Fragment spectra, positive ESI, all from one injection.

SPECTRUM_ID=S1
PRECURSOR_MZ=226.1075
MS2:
• 126.056 = 100 <C6H8NO2+>
• 120.082 = 26 <C8H10N+>
• 226.107 = 26 <precursor>
• 146.058 = 25
• 127.056 = 21
• 121.087 = 17 <C5H13O3+>
• 153.038 = 15
• 128.052 = 11
• 93.075 = 9
• 133.089 = 8
• 163.081 = 8
• 82.058 = 8
• 138.065 = 7
• 111.049 = 7
• 114.065 = 7
• 126.112 = 7
• 151.059 = 7
• 88.081 = 7
• 122.075 = 7
• 118.066 = 7 <C8H8N+>
• 125.046 = 7
• 150.126 = 7
ID: Ion formula probably C11H16NO4+. This scan alone may not settle the call. Estimated probability 0.76. It comes off at 0.7 min.

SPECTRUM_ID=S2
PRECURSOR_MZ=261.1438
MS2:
• 198.112 = 100 <C10H16NO3+ (CH5NO2 lost)>
• 170.117 = 80 <C9H16NO2+ (C2H5NO3 lost)>
• 86.100 = 76
• 130.051 = 76 <C5H8NO3+>
• 84.047 = 68
• 152.107 = 38 <C9H14NO+>
• 199.115 = 36
• 244.120 = 29 <C11H18NO5+ (NH3 lost)>
• 102.054 = 22 <C4H8NO2+>
• 142.050 = 17 <C6H8NO3+>
• 197.124 = 14
• 154.123 = 12 <C9H16NO+>
• 146.063 = 12
• 132.101 = 12 <C6H14NO2+>
• 156.065 = 12 <C7H10NO3+>
• 203.082 = 11
• 131.055 = 10
• 85.048 = 10
• 243.134 = 10 <C11H19N2O4+ (H2O lost)>
• 170.163 = 9
• 160.088 = 7
• 100.081 = 7
ID: Likely gamma-Glutamylleucine, CC(C)CC(NC(=O)CCC(N)C(=O)O)C(=O)O or a close isomer (C11H20N2O5, [M+H]+). Estimated probability 0.85. It comes off at 0.8 min.
Structure candidates for C11H20N2O5 [M+H]+, most likely first: gamma-Glutamylleucine, CC(C)CC(NC(=O)CCC(N)C(=O)O)C(=O)O, p=0.45 | gamma-Glu-Ile, CCC(C)C(NC(=O)CCC(N)C(=O)O)C(=O)O, p=0.05 | CC(C)CC(NC(CCC(N)=O)C(=O)O)C(=O)O, p=0.04 | Glu-Leu, CC(C)CC(NC(=O)C(N)CCC(=O)O)C(=O)O, p=0.03 | other, p=0.43

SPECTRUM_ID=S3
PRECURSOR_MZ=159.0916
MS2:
• 117.058 = 100
• 130.065 = 74 <C9H8N+ (CH3N lost)>
• 115.056 = 49
• 132.081 = 29 <C9H10N+ (HCN lost)>
• 142.065 = 29 <C10H8N+ (NH3 lost)>
• 116.055 = 12
• 131.072 = 11
• 143.068 = 10
• 140.050 = 9
• 103.053 = 9 <C8H7+ (C2H4N2 lost)>
• 159.089 = 8
• 118.067 = 8
• 141.056 = 7
• 90.054 = 6
• 91.064 = 5
• 157.070 = 4
• 105.078 = 4
• 130.095 = 4
• 131.097 = 4
• 156.065 = 4
• 133.080 = 4
• 102.080 = 4
ID: Likely formula C10H10N2 ([M+H]+, ion C10H11N2+). Estimated probability 0.87. It comes off at 0.8 min.
Structure candidates for C10H10N2 [M+H]+, most likely first: Nicotyrine, Cn1cccc1-c1cccnc1, p=0.12 | 1,5-Naphthalenediamine, Nc1cccc2c(N)cccc12, p=0.06 | 2-methyl-8-quinolinamine, Cc1ccc2cccc(N)c2n1, p=0.04 | other, p=0.78

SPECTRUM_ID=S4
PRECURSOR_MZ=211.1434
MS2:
• 151.123 = 100 <C9H15N2+ (C2H4O2 lost)>
• 136.099 = 45
• 193.138 = 18
• 152.128 = 16
• 166.085 = 8 <C9H12NO2+ (C2H7N lost)>
• 137.096 = 8 <C9H13O+ (C2H6N2O lost)>
• 135.093 = 8
• 181.096 = 8 <C9H13N2O2+ (C2H6 lost)>
• 122.086 = 7
• 166.139 = 7
• 163.085 = 7 <C9H11N2O+ (C2H8O lost)>
• 135.056 = 6
• 147.055 = 6
• 121.031 = 5
• 118.060 = 5
• 165.018 = 5
• 162.991 = 4
• 211.143 = 4 <precursor>
• 111.089 = 4
• 122.030 = 4
• 169.072 = 4
• 186.086 = 4
ID: Ion formula probably C11H19N2O2+. The call may need more than this one scan. Estimated probability 0.54. It comes off at 1.0 min.

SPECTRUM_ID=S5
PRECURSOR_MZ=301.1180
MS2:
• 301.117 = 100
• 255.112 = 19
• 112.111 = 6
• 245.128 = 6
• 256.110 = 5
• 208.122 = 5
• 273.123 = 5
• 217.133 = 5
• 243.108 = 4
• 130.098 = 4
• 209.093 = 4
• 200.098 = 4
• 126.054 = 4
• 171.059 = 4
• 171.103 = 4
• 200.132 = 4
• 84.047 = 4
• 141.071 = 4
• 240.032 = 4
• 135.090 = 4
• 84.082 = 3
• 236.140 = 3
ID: Ion formula probably C16H17N2O4+. This scan alone may not settle the call. It comes off at 1.2 min.

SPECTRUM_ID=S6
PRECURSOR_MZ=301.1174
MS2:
• 301.118 = 100 <precursor>
• 255.111 = 25 <C15H15N2O2+ (CH2O2 lost)>
• 176.070 = 6 <C10H10NO2+>
• 256.116 = 6
• 139.113 = 4
• 110.057 = 4
• 273.121 = 4 <C15H17N2O3+ (CO lost)>
• 257.126 = 3 <C15H17N2O2+ (CO2 lost)>
• 239.092 = 3
• 156.137 = 3
• 214.070 = 3
• 245.084 = 3
• 234.120 = 3
• 103.055 = 3 <C8H7+>
• 148.099 = 3
• 95.063 = 3
• 229.153 = 3
• 187.144 = 3
• 141.071 = 2 <C11H9+>
• 84.081 = 2 <C5H10N+>
• 283.108 = 2 <C16H15N2O3+ (H2O lost)>
• 119.076 = 2
ID: Ion formula probably C16H17N2O4+. Estimated probability 0.54. It comes off at 1.3 min.

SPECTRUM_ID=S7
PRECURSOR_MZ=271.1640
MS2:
• 271.165 = 100 <precursor>
• 154.085 = 17 <C8H12NO2+>
• 178.087 = 13 <C10H12NO2+ (C3H11NO2 lost)>
• 136.078 = 11
• 134.095 = 9 <C9H12N+>
• 98.098 = 7
• 108.084 = 7
• 101.061 = 6
• 152.069 = 6 <C8H10NO2+>
• 94.065 = 5 <C6H8N+>
• 171.113 = 5 <C8H15N2O2+>
• 126.094 = 4
• 137.073 = 3
• 84.084 = 3
• 96.043 = 3 <C5H6NO+>
• 135.100 = 3
• 153.099 = 3
• 130.088 = 3
• 155.093 = 3
• 83.022 = 3
• 214.154 = 2
• 205.094 = 2
ID: Likely formula C13H22N2O4 ([M+H]+, ion C13H23N2O4+). This scan alone may not settle the call. Estimated probability 0.72. It comes off at 1.6 min.

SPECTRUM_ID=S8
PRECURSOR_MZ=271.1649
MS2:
• 271.165 = 100 <precursor>
• 178.086 = 35 <C10H12NO2+ (C3H11NO2 lost)>
• 134.097 = 35 <C9H12N+>
• 136.076 = 21 <C8H10NO+>
• 154.085 = 14 <C8H12NO2+>
• 171.112 = 9 <C8H15N2O2+>
• 205.097 = 8 <C11H13N2O2+ (C2H10O2 lost)>
• 179.090 = 8
• 94.066 = 7 <C6H8N+>
• 108.080 = 7 <C7H10N+>
• 160.075 = 7 <C10H10NO+>
• 135.098 = 6
• 152.073 = 5
• 162.091 = 5 <C10H12NO+>
• 197.126 = 5 <C10H17N2O2+ (C3H6O2 lost)>
• 118.063 = 5 <C8H8N+>
• 98.106 = 4
• 91.057 = 4
• 132.080 = 4 <C9H10N+>
• 138.095 = 3
• 196.103 = 3
• 223.115 = 3
ID: Ion formula probably C13H23N2O4+. Estimated probability 0.69. It comes off at 1.6 min.

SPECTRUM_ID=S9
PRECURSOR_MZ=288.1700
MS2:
• 156.081 = 100 <C11H10N+>
• 183.092 = 83 <C12H11N2+>
• 168.080 = 34 <C12H10N+>
• 229.096 = 29 <C13H13N2O2+ (C3H9N lost)>
• 129.069 = 17 <C10H9+>
• 184.093 = 13
• 157.083 = 10
• 169.080 = 10
• 144.081 = 9 <C10H10N+>
• 166.064 = 7
• 167.072 = 7
• 185.105 = 5 <C12H13N2+>
• 154.063 = 5 <C11H8N+>
• 230.102 = 5
• 128.063 = 4
• 194.061 = 3
• 130.065 = 3
• 170.059 = 3
ID: Ion formula probably C16H22N3O2+. Estimated probability 0.62. It comes off at 2.0 min.

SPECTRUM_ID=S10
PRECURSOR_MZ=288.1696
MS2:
• 156.080 = 100 <C11H10N+>
• 183.091 = 92 <C12H11N2+>
• 229.097 = 40 <C13H13N2O2+ (C3H9N lost)>
• 168.080 = 37 <C12H10N+>
• 157.084 = 14
• 129.070 = 13 <C10H9+>
• 169.078 = 12
• 167.072 = 11
• 184.095 = 10
• 128.063 = 7
• 230.100 = 7
• 185.107 = 5 <C12H13N2+>
• 144.080 = 5 <C10H10N+>
• 155.072 = 4
ID: Ion formula probably C16H22N3O2+. Estimated probability 0.62. It comes off at 2.0 min.

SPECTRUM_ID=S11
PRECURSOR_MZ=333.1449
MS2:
• 149.061 = 100 <C9H9O2+>
• 146.060 = 85 <C9H8NO+>
• 188.073 = 61
• 173.131 = 32 <C13H17+>
• 105.035 = 25 <C7H5O+>
• 170.059 = 23 <C11H8NO+>
• 128.106 = 20 <C7H14NO+>
• 118.063 = 16
• 117.072 = 15
• 288.137 = 11
• 316.065 = 10
• 114.095 = 10
• 132.081 = 9 <C9H10N+>
• 150.064 = 9
• 155.117 = 9 <C8H15N2O+>
• 270.123 = 9
• 108.084 = 8
• 160.080 = 8
• 158.076 = 8
• 110.072 = 7
• 200.019 = 7
• 210.086 = 7
ID: Likely formula C17H20N2O5 ([M+H]+, ion C17H21N2O5+). This scan alone may not settle the call. Estimated probability 0.83. It comes off at 2.1 min.
Structure candidates for C17H20N2O5 [M+H]+, most likely first: O=C(O)CCCCC(=O)NC(Cc1c[nH]c2ccccc12)C(=O)O (in silico), p=0.11 | CC(CCC(=O)NC(Cc1c[nH]c2ccccc12)C(=O)O)C(=O)O, p=0.08 | CC(CCC(=O)O)C(=O)NC(Cc1c[nH]c2ccccc12)C(=O)O, p=0.08 | CCOC(=O)CCC(=O)NC(Cc1c[nH]c2ccccc12)C(=O)O, p=0.05 | other, p=0.68

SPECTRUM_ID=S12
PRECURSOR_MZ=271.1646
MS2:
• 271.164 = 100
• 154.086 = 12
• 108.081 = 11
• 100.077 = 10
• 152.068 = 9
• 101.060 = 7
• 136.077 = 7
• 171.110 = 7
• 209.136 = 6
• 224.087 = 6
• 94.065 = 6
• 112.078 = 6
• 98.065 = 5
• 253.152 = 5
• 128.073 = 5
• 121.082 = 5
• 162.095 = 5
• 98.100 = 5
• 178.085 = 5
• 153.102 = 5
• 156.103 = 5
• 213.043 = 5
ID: Ion formula probably C13H23N2O4+. Another ion of the same compound would help confirm this. It comes off at 2.1 min.

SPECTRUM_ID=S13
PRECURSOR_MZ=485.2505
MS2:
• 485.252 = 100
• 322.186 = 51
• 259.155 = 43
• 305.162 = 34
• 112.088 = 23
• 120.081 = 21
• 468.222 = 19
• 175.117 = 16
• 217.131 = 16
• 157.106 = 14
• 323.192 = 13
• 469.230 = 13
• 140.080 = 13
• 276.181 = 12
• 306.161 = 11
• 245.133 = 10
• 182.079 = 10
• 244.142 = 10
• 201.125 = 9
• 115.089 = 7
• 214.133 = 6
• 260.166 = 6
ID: Neutral losses: NH3 to 468.222. Candidate ion formulas, none certain: C27H34N4NaO3+ (97% of fragment height). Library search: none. It comes off at 2.1 min.

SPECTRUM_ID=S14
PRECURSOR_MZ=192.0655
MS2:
• 146.059 = 100 <C9H8NO+ (CH2O2 lost)>
• 128.049 = 97 <C9H6N+ (CH2O2 + H2O lost)>
• 144.046 = 66
• 116.050 = 26 <C8H6N+ (C2H4O3 lost)>
• 107.051 = 24
• 147.062 = 14
• 132.044 = 10 <C8H6NO+ (C2H4O2 lost)>
• 118.064 = 10 <C8H8N+ (C2H2O3 lost)>
• 145.049 = 9
• 89.041 = 9
• 135.042 = 9 <C8H7O2+ (C2H3NO lost)>
• 92.062 = 6
• 119.068 = 6
• 136.929 = 5
• 105.047 = 5
• 150.055 = 5 <C8H8NO2+ (C2H2O lost)>
• 123.042 = 5 <C7H7O2+ (C3H3NO lost)>
• 91.057 = 4
• 167.120 = 4
• 135.078 = 4
• 149.106 = 4
• 151.092 = 4
ID: [M+H]+ of C10H9NO3; best candidate, uncertain: (2-oxo-2,3-dihydro-1H-indol-3-yl)acetic acid, O=C(O)CC1C(O)=Nc2ccccc21. Estimated probability 0.61. It comes off at 2.2 min.
Structure candidates for C10H9NO3 [M+H]+, most likely first: (2-oxo-2,3-dihydro-1H-indol-3-yl)acetic acid, O=C(O)CC1C(O)=Nc2ccccc21, p=0.61 | 3-(2-hydroxyacetyl)-1,3-dihydroindol-2-one, O=C(CO)C1C(=O)Nc2ccccc21, p=0.09 | other, p=0.30

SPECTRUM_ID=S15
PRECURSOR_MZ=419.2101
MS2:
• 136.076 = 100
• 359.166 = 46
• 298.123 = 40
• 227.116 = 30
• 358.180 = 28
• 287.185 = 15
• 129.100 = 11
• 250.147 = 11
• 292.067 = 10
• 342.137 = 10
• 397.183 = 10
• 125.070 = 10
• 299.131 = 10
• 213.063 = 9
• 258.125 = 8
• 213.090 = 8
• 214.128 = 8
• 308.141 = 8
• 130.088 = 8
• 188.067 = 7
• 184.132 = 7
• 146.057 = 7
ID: Candidate ion formulas, none certain: C23H29F2N2O3+ (93% of fragment height). If right, neutral C23H28F2N2O3, [M+H]+. Assuming C23H29F2N2O3+: fragment formulas: 358.180 C21H25FNO3+, 308.141 C20H19FNO+, 258.125 C16H17FNO+, 213.063 C12H9N2O2+, 184.132 C10H18NO2+, 130.088 C6H12NO2+, 129.100 C6H13N2O+. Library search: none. It comes off at 2.3 min.

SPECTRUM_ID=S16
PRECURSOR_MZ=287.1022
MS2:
• 103.055 = 100 <C8H7+>
• 139.050 = 60 <C6H7N2O2+>
• 287.103 = 34 <precursor>
• 107.049 = 32 <C7H7O+>
• 131.049 = 32 <C9H7O+>
• 170.096 = 25 <C12H12N+>
• 121.041 = 18 <C6H5N2O+>
• 168.078 = 11
• 197.077 = 7
• 285.088 = 7
• 107.072 = 7
• 226.081 = 7
• 186.093 = 7 <C12H12NO+>
• 180.078 = 7 <C13H10N+>
• 156.079 = 6 <C11H10N+>
• 216.102 = 6 <C13H14NO2+ (C2HNO2 lost)>
• 108.052 = 6
• 121.064 = 6 <C8H9O+>
• 210.091 = 6 <C14H12NO+ (CH3NO3 lost)>
• 79.057 = 5
• 140.051 = 5
• 167.072 = 4
ID: Likely formula C15H14N2O4 ([M+H]+, ion C15H15N2O4+). Estimated probability 0.76. It comes off at 2.3 min.

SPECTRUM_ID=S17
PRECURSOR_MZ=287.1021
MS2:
• 139.050 = 100 <C6H7N2O2+>
• 103.055 = 72 <C8H7+>
• 287.100 = 43 <precursor>
• 121.041 = 30
• 107.050 = 28 <C7H7O+>
• 131.049 = 26 <C9H7O+>
• 105.069 = 12 <C8H9+>
• 93.045 = 10 <C5H5N2+>
• 140.056 = 9
• 170.095 = 7 <C12H12N+>
• 195.093 = 6 <C13H11N2+ (C2H4O4 lost)>
• 171.055 = 6 <C10H7N2O+>
• 104.056 = 5
• 223.087 = 5 <C14H11N2O+ (CH2O2 + H2O lost)>
• 168.077 = 4
• 196.098 = 4
• 149.061 = 4
• 139.082 = 4
• 122.041 = 4
• 227.072 = 4
• 108.053 = 4
• 82.008 = 3
ID: Likely formula C15H14N2O4 ([M+H]+, ion C15H15N2O4+). Estimated probability 0.75. It comes off at 2.4 min.

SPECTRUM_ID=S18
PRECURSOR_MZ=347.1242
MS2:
• 211.086 = 100 <C13H11N2O+>
• 330.118 = 96
• 193.078 = 64 <C13H9N2+>
• 132.044 = 62 <C8H6NO+>
• 283.107 = 60 <C16H15N2O3+ (CH2O2 + H2O lost)>
• 311.102 = 54 <C17H15N2O4+ (2 H2O lost)>
• 239.083 = 44 <C14H11N2O2+>
• 247.088 = 39 <C16H11N2O+>
• 301.117 = 37 <C16H17N2O4+ (CH2O2 lost)>
• 329.110 = 35 <C17H17N2O5+ (H2O lost)>
• 293.091 = 35 <C17H13N2O3+ (3 H2O lost)>
• 265.093 = 33
• 221.073 = 32
• 210.079 = 30
• 206.083 = 26
• 201.121 = 22
• 237.102 = 22 <C15H13N2O+>
• 222.080 = 21
• 331.122 = 21
• 187.109 = 20
• 223.081 = 19
• 195.090 = 19 <C13H11N2+>
ID: [M+H]+ of C17H18N2O6; best candidate, uncertain: Nifedipine, COC(=O)C1=C(C)NC(C)=C(C(=O)OC)C1c1ccccc1[N+](=O)[O-]. Estimated probability 0.58. It comes off at 2.4 min.
Structure candidates for C17H18N2O6 [M+H]+, most likely first: Nifedipine, COC(=O)C1=C(C)NC(C)=C(C(=O)OC)C1c1ccccc1[N+](=O)[O-], p=0.58 | other, p=0.42

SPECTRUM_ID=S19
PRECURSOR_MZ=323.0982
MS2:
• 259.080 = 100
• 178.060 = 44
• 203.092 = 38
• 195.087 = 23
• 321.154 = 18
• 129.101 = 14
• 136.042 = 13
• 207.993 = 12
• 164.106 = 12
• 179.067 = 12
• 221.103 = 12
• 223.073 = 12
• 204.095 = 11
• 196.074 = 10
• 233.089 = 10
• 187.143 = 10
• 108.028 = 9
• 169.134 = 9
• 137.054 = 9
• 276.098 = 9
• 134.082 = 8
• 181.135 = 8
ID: Candidate ion formulas, none certain: C11H20N2O7P+ (91% of fragment height). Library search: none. It comes off at 2.4 min.

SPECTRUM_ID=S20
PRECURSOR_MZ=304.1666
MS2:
• 188.071 = 100 <C11H10NO2+>
• 146.059 = 79 <C9H8NO+>
• 159.090 = 58 <C10H11N2+>
• 132.081 = 47 <C9H10N+>
• 158.117 = 36 <C8H16NO2+>
• 144.082 = 33
• 130.064 = 19 <C9H8N+>
• 189.073 = 18
• 228.162 = 16
• 159.120 = 15
• 112.112 = 14 <C7H14N+>
• 115.055 = 13 <C9H7+>
• 172.129 = 12
• 170.098 = 11
• 110.075 = 10
• 243.110 = 10 <C14H15N2O2+ (C2H7NO lost)>
• 118.066 = 10 <C8H8N+>
• 190.078 = 10
• 199.084 = 9 <C12H11N2O+>
• 195.030 = 9
• 113.060 = 8 <C6H9O2+>
• 224.071 = 8
ID: Tentatively Val-trp, CC(C)C(N)C(=O)NC(Cc1c[nH]c2ccccc12)C(=O)O or a related isomer (C16H21N3O3, [M+H]+). Estimated probability 0.61. It comes off at 2.4 min.
Structure candidates for C16H21N3O3 [M+H]+, most likely first: Val-trp, CC(C)C(N)C(=O)NC(Cc1c[nH]c2ccccc12)C(=O)O, p=0.36 | 2-(2-aminopentanoylamino)-3-(1H-indol-3-yl)propanoic acid, CCCC(N)C(=O)NC(Cc1c[nH]c2ccccc12)C(=O)O, p=0.11 | other, p=0.53

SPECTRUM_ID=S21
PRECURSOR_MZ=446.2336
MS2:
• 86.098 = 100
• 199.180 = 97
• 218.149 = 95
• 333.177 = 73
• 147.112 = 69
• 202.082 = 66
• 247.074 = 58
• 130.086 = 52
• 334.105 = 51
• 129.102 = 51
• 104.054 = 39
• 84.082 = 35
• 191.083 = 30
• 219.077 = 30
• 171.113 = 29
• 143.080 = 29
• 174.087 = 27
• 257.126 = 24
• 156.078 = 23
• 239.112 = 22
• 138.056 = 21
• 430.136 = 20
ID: Low-mass fragments fit 86.098 C5H12N+, 84.082 C5H10N+. Possible markers: 86.098 (leucine or isoleucine immonium), 84.082 (lysine or pipecolate immonium). No confident formula. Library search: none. It comes off at 2.5 min.

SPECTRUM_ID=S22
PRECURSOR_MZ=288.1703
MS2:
• 183.092 = 100 <C12H11N2+>
• 156.081 = 96 <C11H10N+>
• 168.080 = 51 <C12H10N+>
• 229.097 = 30 <C13H13N2O2+ (C3H9N lost)>
• 129.070 = 20 <C10H9+>
• 169.077 = 13
• 157.084 = 12
• 167.072 = 11
• 184.096 = 10
• 144.080 = 9 <C10H10N+>
• 170.095 = 8 <C12H12N+>
• 185.107 = 6 <C12H13N2+>
• 230.098 = 6
• 184.077 = 5 <C12H10NO+>
• 182.083 = 5
ID: Ion formula probably C16H22N3O2+. Estimated probability 0.62. It comes off at 2.6 min.

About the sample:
Organism or sample type: Mus musculus
MS platform: impact
Material: caecum tissue
Extract: methanol-water (1:1)
Health: healthy
Method: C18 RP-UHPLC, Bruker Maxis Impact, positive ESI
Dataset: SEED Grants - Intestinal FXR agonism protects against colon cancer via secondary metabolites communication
